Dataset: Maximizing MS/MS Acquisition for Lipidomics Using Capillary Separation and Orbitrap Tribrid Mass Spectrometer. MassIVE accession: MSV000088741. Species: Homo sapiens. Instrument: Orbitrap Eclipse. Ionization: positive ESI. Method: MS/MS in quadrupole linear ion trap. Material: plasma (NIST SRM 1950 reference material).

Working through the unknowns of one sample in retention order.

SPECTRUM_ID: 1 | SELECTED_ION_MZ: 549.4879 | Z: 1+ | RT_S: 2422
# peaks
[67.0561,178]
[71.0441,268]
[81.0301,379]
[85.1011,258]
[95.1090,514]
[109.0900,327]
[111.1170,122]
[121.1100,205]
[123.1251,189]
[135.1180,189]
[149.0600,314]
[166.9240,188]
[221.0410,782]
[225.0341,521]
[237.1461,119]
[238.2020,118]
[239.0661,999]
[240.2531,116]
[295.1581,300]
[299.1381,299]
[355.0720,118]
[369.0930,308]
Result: Composition C35H65O4+; not identified further. A better scan would help confirm this. Some main peaks are unassigned, so the spectrum may be mixed.

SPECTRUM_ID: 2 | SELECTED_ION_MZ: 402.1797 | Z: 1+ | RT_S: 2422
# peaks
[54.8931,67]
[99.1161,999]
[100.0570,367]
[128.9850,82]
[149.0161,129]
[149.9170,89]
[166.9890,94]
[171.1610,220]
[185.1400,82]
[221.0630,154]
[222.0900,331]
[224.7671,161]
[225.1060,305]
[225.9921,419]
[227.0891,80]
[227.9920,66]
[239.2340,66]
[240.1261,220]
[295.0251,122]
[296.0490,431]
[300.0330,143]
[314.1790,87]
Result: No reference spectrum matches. No formula scored well. Precursor loses C6H10O5 to 240.1261.

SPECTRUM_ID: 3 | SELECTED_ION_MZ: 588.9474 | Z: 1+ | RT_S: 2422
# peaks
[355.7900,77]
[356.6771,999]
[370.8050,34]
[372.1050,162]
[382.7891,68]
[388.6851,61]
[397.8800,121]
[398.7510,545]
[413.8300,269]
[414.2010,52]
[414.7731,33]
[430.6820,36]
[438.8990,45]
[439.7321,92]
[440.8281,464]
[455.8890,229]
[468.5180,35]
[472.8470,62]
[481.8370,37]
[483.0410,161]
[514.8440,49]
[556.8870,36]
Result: Reads as inorganic or metal-containing ion. Estimated probability 0.65.

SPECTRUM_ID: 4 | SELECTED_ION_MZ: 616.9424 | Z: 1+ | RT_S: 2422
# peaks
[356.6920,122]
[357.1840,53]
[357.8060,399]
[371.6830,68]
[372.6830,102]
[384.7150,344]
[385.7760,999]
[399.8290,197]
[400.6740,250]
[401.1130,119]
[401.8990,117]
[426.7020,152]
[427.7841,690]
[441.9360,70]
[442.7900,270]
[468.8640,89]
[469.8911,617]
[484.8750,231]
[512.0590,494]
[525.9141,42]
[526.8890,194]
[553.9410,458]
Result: Reads as inorganic or metal-containing ion. Estimated probability 0.65.

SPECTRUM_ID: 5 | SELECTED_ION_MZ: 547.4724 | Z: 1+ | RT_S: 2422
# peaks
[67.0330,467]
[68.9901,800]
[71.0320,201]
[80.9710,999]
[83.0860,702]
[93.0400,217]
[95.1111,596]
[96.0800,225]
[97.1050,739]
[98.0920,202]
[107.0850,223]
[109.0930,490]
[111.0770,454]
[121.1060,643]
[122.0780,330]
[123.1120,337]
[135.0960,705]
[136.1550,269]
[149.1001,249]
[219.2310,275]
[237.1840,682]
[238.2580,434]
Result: Best ion formula, uncertain: C35H63O4+. Some main peaks are unassigned, so the spectrum may be mixed.

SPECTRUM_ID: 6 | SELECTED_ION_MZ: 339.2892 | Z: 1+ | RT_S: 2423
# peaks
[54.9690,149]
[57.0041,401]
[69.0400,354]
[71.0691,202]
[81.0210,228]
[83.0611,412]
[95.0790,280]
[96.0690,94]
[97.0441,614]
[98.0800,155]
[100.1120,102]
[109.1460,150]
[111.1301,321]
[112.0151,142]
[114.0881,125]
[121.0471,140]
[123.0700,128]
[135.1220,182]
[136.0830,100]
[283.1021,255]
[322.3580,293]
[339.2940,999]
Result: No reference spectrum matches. No formula scored well.

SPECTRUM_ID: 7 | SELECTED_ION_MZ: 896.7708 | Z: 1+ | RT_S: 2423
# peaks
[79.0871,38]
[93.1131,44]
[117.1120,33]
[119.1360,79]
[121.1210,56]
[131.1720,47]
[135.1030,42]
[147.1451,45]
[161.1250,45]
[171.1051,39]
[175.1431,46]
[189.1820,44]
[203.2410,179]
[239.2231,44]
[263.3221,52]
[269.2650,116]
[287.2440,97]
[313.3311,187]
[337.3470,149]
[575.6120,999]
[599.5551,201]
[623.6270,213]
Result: Best ion formula, uncertain: C57H102NO6+.

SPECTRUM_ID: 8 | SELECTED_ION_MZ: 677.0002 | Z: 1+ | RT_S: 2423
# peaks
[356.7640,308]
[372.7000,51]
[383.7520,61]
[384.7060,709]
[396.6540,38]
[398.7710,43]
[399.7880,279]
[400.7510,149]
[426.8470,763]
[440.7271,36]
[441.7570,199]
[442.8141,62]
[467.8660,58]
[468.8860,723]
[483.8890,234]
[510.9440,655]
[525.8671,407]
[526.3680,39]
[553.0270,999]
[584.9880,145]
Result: Reads as inorganic or metal-containing ion. Estimated probability 0.65.

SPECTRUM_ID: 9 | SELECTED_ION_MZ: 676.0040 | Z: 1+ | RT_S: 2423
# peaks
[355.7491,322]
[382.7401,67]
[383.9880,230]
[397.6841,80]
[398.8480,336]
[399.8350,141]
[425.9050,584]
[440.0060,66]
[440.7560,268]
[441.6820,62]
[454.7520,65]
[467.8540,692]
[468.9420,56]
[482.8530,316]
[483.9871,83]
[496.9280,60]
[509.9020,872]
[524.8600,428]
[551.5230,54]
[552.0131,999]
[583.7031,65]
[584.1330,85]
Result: Reads as inorganic or metal-containing ion. Estimated probability 0.65.

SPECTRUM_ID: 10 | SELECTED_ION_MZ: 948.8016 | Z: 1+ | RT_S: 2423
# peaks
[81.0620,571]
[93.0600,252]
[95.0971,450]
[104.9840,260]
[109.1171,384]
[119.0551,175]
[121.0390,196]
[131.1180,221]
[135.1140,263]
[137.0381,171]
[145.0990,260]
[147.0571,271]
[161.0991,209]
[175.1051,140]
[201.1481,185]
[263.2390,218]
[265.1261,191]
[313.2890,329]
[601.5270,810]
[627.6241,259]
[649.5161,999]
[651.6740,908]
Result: Composition C61H106NO6+; not identified further.

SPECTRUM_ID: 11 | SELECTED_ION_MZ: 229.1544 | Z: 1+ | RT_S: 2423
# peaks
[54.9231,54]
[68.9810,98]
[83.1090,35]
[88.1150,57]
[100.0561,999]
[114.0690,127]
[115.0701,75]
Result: Best ion formula, uncertain: C11H21N2O3+. A better scan would help confirm this. Some main peaks are unassigned, so the spectrum may be mixed.

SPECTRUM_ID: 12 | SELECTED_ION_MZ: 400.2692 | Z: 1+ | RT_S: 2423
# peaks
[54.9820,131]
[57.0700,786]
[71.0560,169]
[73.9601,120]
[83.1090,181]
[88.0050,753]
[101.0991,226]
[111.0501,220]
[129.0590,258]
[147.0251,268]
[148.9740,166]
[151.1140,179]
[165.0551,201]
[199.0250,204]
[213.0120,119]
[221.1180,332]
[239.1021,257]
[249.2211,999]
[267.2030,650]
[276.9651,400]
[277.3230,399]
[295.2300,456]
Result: Best ion formula, uncertain: C21H38NO6+. Some main peaks are unassigned, so the spectrum may be mixed.

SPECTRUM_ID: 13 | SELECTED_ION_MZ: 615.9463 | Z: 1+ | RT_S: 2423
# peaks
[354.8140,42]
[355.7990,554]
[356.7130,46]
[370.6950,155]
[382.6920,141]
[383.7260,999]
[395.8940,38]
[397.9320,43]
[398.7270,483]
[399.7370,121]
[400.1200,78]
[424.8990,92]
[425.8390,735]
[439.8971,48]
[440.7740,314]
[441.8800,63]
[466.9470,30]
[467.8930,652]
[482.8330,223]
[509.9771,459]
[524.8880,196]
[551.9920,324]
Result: Reads as inorganic or metal-containing ion. Estimated probability 0.65.

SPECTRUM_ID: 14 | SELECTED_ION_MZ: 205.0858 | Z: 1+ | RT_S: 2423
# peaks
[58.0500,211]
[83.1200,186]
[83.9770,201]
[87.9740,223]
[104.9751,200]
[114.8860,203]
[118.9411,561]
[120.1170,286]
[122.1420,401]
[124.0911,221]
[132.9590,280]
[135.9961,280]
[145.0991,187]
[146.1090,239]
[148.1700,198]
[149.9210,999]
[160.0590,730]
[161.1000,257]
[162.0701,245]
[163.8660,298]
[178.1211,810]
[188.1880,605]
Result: Best ion formula, uncertain: C12H13O3+. Some main peaks are unassigned, so the spectrum may be mixed.

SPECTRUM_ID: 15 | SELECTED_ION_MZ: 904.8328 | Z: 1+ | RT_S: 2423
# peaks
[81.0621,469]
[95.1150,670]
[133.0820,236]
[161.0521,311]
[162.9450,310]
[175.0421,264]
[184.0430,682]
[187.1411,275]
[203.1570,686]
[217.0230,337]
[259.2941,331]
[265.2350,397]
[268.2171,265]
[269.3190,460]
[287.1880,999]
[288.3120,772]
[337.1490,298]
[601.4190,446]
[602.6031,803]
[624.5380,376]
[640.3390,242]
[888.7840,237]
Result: Best ion formula, uncertain: C57H110NO6+. Some main peaks are unassigned, so the spectrum may be mixed.

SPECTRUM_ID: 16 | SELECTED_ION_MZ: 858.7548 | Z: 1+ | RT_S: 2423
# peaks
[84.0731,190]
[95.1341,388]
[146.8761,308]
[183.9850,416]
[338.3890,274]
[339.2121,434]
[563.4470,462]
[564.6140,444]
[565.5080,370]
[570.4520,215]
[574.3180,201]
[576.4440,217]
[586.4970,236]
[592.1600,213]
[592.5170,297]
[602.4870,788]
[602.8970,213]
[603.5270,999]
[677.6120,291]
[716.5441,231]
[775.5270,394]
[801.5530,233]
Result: Best ion formula, uncertain: C54H100NO6+. Some main peaks are unassigned, so the spectrum may be mixed.

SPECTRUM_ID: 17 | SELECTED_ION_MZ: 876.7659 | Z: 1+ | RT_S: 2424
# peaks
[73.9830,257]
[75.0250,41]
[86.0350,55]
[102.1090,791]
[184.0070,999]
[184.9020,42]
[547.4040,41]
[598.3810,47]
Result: Best ion formula, uncertain: C54H102NO7+. Another ion of the same compound would help confirm this. Some main peaks are unassigned, so the spectrum may be mixed.

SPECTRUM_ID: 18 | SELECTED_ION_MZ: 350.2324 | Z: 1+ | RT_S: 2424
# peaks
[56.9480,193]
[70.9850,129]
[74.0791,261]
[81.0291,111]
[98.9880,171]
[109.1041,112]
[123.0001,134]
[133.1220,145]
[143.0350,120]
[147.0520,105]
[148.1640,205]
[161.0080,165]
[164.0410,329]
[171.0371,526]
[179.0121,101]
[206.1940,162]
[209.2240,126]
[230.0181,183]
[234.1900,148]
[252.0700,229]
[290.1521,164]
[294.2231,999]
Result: Best ion formula, uncertain: C20H32NO4+. Some main peaks are unassigned, so the spectrum may be mixed.

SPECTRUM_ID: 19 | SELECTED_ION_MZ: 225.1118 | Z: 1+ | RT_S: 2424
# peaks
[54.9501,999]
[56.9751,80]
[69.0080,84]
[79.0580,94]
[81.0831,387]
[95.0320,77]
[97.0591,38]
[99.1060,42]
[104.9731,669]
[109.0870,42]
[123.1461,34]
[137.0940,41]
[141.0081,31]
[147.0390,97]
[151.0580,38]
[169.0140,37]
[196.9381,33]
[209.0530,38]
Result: Composition C12H17O4+; not identified further. A better scan would help confirm this.

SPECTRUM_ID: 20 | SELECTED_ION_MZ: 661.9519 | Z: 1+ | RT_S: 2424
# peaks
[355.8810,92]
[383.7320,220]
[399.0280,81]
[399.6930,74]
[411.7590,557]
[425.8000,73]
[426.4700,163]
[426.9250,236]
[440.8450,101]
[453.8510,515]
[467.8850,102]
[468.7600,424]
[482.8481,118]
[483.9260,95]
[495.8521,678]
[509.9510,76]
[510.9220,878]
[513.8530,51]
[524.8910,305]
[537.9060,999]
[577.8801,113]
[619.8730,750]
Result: Reads as inorganic or metal-containing ion. Estimated probability 0.65.

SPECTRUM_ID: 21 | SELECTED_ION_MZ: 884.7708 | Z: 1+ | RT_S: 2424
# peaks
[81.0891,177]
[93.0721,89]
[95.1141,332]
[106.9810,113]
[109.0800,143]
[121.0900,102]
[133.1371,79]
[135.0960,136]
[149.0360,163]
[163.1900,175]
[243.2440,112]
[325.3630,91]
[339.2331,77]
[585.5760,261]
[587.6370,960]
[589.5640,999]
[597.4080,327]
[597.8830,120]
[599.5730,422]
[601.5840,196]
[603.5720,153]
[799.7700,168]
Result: Composition C56H102NO6+; not identified further.

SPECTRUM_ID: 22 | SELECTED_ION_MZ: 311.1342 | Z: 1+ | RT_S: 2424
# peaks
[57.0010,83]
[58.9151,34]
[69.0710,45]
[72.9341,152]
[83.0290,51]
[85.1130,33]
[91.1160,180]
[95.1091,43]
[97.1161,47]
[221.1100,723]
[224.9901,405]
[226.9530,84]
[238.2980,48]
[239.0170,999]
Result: Reads as siloxane background ion. A better scan would help confirm this. Estimated probability 0.93.
